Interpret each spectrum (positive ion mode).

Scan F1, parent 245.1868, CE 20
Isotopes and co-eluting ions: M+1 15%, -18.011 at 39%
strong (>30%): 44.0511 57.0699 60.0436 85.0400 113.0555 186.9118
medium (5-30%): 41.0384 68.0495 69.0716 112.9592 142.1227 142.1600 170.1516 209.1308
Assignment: Ion formula probably C12H25N2O3+. Another ion of the same compound would help confirm this. Much of the strong signal is not assigned to this ion. tR 61 s.

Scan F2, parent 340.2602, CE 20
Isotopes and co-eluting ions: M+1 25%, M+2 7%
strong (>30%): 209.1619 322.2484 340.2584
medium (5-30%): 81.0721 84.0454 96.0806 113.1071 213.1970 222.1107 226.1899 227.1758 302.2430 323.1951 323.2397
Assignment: Ion formula probably C18H34N3O3+. This spectrum alone may not be enough to confirm it. tR 62 s.
Structure candidates for C18H33N3O3 [M+H]+, most likely first: O=C1CCCCCNC(=O)CCCCCNC(=O)CCCCCN1 0.38; other 0.62
Annotated peaks: 340.2584 C18H34N3O3+ precursor; 322.2484 C18H32N3O2+ loss of H2O; 302.2430 C15H32N3O3+ loss of C3H2; 227.1758 C12H23N2O2+; 113.1071 C6H13N2+; 96.0806 C6H10N+

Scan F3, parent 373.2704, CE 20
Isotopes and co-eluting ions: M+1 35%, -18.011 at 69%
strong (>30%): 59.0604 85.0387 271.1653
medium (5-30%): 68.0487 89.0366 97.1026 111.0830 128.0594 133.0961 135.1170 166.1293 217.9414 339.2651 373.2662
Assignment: Small ions: 135.1170 C10H15+, 59.0604 C2H7N2+. tR 64 s.

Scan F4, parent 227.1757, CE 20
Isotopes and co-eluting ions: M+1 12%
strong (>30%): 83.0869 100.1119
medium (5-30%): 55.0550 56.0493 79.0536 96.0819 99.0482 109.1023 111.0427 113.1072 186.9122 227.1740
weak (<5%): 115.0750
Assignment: Ion formula probably C12H23N2O2+. This spectrum alone may not be enough to confirm it. tR 64 s.
Annotated peaks: 227.1740 C12H23N2O2+ precursor; 115.0750 C6H11O2+; 113.1072 C6H13N2+; 100.1119 C6H14N+; 79.0536 C6H7+; 56.0493 C3H6N+; 55.0550 C4H7+

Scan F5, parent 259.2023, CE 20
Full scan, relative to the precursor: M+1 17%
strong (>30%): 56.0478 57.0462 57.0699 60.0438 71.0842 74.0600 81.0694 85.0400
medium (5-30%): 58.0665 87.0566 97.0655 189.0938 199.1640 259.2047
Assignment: Ion formula probably C13H27N2O3+. tR 66 s.
Structure candidates, most likely first: C9-HSL, CCCCCCCCC(=O)NC1CCOC1=O as [M+NH4]+ 0.08; N-[(2S)-1-amino-3-hydroxy-1-oxopropan-2-yl]decanamide, CCCCCCCCCC(=O)NC(CO)C(N)=O as [M+H]+ 0.05; other 0.87
Annotated peaks: 97.0655 C6H9O+; 85.0400 C3H5N2O+; 81.0694 C6H9+; 74.0600 C3H8NO+; 60.0438 C2H6NO+; 57.0699 C4H9+

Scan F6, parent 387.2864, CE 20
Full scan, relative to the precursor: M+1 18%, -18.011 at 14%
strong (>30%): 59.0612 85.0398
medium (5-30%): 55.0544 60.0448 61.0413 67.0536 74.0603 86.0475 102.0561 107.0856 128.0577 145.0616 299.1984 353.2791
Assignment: Ion formula probably C20H39N2O5+. Another ion of the same compound would help confirm this. tR 68 s.
Annotated peaks: 145.0616 C5H9N2O3+; 107.0856 C8H11+; 85.0398 C3H5N2O+; 74.0603 C3H8NO+; 67.0536 C5H7+; 60.0448 C2H6NO+; 59.0612 C2H7N2+; 55.0544 C4H7+

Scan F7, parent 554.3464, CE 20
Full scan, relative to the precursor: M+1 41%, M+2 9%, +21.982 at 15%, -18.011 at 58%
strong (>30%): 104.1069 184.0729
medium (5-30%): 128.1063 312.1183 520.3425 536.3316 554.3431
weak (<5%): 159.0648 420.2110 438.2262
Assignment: Tentatively the lipid PC 18:0;O (C26H52NO9P, [M+H]+). tR 70 s.
Annotated peaks: 554.3431 C26H53NO9P+ precursor; 438.2262 C19H37NO8P+; 184.0729 C5H15NO4P+; 159.0648 C7H11O4+; 128.1063 C7H14NO+; 104.1069 C5H14NO+

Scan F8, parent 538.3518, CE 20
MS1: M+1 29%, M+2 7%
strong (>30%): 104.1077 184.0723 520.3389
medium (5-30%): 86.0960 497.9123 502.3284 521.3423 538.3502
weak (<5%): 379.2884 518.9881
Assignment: Probably LPC 18:1;O, C26H52NO8P, as [M+H]+. tR 74 s.
Annotated peaks: 538.3502 C26H53NO8P+ precursor; 520.3389 C26H51NO7P+ loss of H2O; 502.3284 C26H49NO6P+ loss of 2 H2O; 184.0723 C5H15NO4P+; 104.1077 C5H14NO+; 86.0960 C5H12N+

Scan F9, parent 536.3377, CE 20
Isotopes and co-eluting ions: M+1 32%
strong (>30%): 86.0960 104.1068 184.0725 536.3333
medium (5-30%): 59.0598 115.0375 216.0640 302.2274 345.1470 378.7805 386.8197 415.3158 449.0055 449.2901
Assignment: Tentatively the lipid LPC 18:2;O (C26H50NO8P, [M+H]+). tR 77 s.
Annotated peaks: 536.3333 C26H51NO8P+ precursor; 184.0725 C5H15NO4P+; 104.1068 C5H14NO+; 86.0960 C5H12N+

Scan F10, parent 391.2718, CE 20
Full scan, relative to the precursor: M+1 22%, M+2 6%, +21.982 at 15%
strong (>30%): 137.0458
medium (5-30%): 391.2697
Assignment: Small ions: 137.0458 C5H5N4O+. Ranked ion formulas (unconfirmed): C21H35N4O3+, score 0.70. Top candidate: [M+H]+ of C21H34N4O3. tR 82 s.

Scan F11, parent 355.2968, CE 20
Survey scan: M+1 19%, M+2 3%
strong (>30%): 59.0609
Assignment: Ion formula probably C20H39N2O3+. tR 83 s.
Annotated peaks: 59.0609 C2H7N2+

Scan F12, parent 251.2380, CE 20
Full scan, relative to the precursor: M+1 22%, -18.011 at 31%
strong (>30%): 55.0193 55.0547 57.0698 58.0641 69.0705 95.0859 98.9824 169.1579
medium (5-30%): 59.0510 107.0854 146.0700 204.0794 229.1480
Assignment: Ion formula probably C17H31O+. tR 85 s.
Annotated peaks: 169.1579 C11H21O+ loss of C6H10; 107.0854 C8H11+; 95.0859 C7H11+; 69.0705 C5H9+; 57.0698 C4H9+; 55.0547 C4H7+

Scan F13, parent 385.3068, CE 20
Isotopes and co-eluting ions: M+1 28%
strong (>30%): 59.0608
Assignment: Small ions: 59.0608 C2H7N2+. Ranked ion formulas (unconfirmed): C21H41N2O4+, score 0.61. Top candidate: [M+H]+ of C21H40N2O4. tR 87 s.

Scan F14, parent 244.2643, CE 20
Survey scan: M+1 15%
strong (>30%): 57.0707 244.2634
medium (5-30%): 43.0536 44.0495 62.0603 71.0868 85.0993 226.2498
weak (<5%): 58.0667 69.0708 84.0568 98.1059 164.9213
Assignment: The ion is C15H34NO+. A better scan would help confirm this. tR 90 s.
Structure candidates for C15H33NO [M+H]+, most likely first: 4-amino-2-methyltetradecan-5-ol, CCCCCCCCCC(O)C(N)CC(C)C 0.07; 4-amino-3-methyltetradecan-5-ol, CCCCCCCCCC(O)C(N)C(C)CC 0.06; other 0.87
Annotated peaks: 244.2634 C15H34NO+ precursor; 69.0708 C5H9+; 62.0603 C2H8NO+; 57.0707 C4H9+; 44.0495 C2H6N+; 43.0536 C3H7+

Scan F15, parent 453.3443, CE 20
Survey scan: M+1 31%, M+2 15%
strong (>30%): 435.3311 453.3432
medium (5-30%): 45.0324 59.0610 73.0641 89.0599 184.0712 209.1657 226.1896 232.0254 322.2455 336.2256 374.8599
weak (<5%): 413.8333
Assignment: Mass differences fit H2O to 435.3311. Small ions: 89.0599 C4H9O2+. Ranked ion formulas (unconfirmed): C24H45N4O4+, score 0.39. tR 93 s.

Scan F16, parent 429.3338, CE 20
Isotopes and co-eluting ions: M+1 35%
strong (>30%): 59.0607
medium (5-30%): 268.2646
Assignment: Small ions: 59.0607 C2H7N2+. Ranked ion formulas (unconfirmed): C23H45N2O5+, score 0.68. Top candidate: [M+H]+ of C23H44N2O5. tR 98 s.

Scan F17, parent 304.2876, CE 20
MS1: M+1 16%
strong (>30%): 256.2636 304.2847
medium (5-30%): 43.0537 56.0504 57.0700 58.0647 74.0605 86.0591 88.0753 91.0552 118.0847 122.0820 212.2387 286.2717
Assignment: Small ions: 88.0753 C4H10NO+, 74.0605 C3H8NO+, 58.0647 C3H8N+, 57.0700 C4H9+, 43.0537 C3H7+. tR 99 s.

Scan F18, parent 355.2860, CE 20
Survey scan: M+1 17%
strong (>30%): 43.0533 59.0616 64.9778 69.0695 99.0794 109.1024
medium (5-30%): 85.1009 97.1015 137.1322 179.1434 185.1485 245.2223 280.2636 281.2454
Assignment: Small ions: 137.1322 C10H17+, 97.1015 C7H13+, 85.1009 C6H13+, 69.0695 C5H9+. tR 106 s.

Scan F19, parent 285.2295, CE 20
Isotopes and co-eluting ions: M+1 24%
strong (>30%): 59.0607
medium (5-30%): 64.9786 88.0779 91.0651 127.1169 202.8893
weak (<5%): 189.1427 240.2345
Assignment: Small ions: 59.0607 C2H7N2+. Ranked ion formulas (unconfirmed): C14H29N4O2+, score 0.15. tR 107 s.

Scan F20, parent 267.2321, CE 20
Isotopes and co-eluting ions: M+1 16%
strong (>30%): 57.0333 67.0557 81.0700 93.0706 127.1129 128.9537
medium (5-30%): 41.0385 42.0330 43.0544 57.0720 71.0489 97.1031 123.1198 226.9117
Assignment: Ion formula probably C17H31O2+. tR 108 s.
Annotated peaks: 93.0706 C7H9+; 81.0700 C6H9+; 71.0489 C4H7O+; 57.0333 C3H5O+; 43.0544 C3H7+; 41.0385 C3H5+

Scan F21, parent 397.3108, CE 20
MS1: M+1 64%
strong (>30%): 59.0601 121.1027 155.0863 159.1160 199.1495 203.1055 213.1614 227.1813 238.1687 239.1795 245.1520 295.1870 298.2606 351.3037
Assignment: Mass differences fit CH2O2 to 351.3037. Small ions: 59.0601 C2H7N2+. tR 109 s.

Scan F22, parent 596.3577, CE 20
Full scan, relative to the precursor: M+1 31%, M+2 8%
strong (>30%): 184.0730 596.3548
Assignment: Probably PC 20:1;O2, C28H54NO10P, as [M+H]+. tR 110 s.
Annotated peaks: 596.3548 C28H55NO10P+ precursor; 184.0730 C5H15NO4P+

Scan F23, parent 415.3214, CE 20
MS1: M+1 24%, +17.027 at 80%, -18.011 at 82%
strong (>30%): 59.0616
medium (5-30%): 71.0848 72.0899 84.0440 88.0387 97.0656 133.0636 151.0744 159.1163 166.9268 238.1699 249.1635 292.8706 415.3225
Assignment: Ion formula probably C27H43O3+. Another ion of the same compound would help confirm this. Much of the strong signal is not assigned to this ion. tR 111 s.

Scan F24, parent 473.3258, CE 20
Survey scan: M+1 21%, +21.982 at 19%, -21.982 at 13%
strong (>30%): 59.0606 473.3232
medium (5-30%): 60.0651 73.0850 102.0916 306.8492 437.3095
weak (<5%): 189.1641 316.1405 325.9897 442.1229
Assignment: Small ions: 102.0916 C5H12NO+, 59.0606 C2H7N2+. tR 114 s.

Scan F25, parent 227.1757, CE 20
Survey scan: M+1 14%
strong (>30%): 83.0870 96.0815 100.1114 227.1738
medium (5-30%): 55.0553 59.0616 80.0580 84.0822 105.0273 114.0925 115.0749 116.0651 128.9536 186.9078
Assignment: The ion is C12H23N2O2+. A better scan would help confirm this. tR 115 s.
Annotated peaks: 227.1738 C12H23N2O2+ precursor; 115.0749 C6H11O2+; 100.1114 C6H14N+; 96.0815 C6H10N+

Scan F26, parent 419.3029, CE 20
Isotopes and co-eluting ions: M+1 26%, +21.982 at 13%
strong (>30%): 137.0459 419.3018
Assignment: Small ions: 137.0459 C5H5N4O+. Ranked ion formulas (unconfirmed): C23H39N4O3+, score 0.84. Top candidate: [M+H]+ of C23H38N4O3. tR 116 s.

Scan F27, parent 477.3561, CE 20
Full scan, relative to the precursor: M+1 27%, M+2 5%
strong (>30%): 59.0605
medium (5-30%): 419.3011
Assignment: Small ions: 59.0605 C2H7N2+. Ranked ion formulas (unconfirmed): C24H49N2O7+, score 0.13. tR 116 s.

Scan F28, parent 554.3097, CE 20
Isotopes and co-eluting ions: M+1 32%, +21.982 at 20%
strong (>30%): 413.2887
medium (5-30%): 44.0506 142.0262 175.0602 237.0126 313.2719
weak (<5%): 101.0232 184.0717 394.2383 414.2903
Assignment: Probably PE 20:1;O2, C25H48NO10P, as [M+H]+. tR 119 s.
Annotated peaks: 413.2887 C23H41O6+; 175.0602 C7H11O5+; 142.0262 C2H9NO4P+; 101.0232 C4H5O3+

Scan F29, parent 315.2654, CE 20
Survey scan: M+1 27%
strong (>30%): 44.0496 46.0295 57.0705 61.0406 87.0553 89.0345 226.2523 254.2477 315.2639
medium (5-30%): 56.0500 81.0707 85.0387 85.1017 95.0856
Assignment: Likely formula C17H34N2O3 ([M+H]+, ion C17H35N2O3+). tR 119 s.
Annotated peaks: 315.2639 C17H35N2O3+ precursor; 254.2477 C16H32NO+ loss of CH3NO2; 226.2523 C15H32N+ loss of C2H3NO3; 95.0856 C7H11+; 89.0345 C2H5N2O2+; 87.0553 C3H7N2O+; 85.1017 C6H13+; 85.0387 C3H5N2O+; 81.0707 C6H9+; 57.0705 C4H9+; 56.0500 C3H6N+; 46.0295 CH4NO+; 44.0496 C2H6N+

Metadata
Study organism: Mesocricetus auratus
Acquired on: Agilent 6545 QTOF
Study design: Untargeted lipidomics of Syrian hamster brain across hibernation stages: torpor, arousal and euthermic control. The study uses iterative MS/MS to annotate brain lipids and re-identify a methylated lysophosphatidic acid that increases in torpor.
Sample: material: Brain; chromatography: Reversed phase; Agilent InfinityLab Poroshell 120 EC-C18 (100 x 3mm,2.7um)
Project: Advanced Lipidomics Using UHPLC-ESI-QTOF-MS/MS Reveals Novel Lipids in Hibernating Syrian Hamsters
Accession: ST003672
